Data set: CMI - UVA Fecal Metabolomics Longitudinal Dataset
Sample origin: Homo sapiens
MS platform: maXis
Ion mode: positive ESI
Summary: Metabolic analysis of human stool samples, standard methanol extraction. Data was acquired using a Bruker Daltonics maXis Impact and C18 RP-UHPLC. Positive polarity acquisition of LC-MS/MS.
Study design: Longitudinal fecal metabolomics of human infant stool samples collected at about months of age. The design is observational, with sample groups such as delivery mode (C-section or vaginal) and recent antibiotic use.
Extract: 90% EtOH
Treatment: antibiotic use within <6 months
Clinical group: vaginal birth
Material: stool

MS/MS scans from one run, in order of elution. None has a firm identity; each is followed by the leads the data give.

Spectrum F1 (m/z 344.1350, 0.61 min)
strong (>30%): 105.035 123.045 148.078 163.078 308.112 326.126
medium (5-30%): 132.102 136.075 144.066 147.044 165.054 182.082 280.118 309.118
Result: The ion is C15H22NO8+. This scan alone may not settle the call.

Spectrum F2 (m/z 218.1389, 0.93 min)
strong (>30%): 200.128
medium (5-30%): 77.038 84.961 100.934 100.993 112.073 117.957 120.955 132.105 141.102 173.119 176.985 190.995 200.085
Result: Tentative composition C10H20NO4+. This scan alone may not settle the call. Much of the strong signal is not assigned to this ion.

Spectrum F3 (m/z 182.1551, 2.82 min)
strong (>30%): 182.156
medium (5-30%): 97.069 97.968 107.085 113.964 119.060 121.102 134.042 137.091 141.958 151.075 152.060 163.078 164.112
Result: Fragments with one fitting formula: 121.102 C9H13+. No formula scored well. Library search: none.
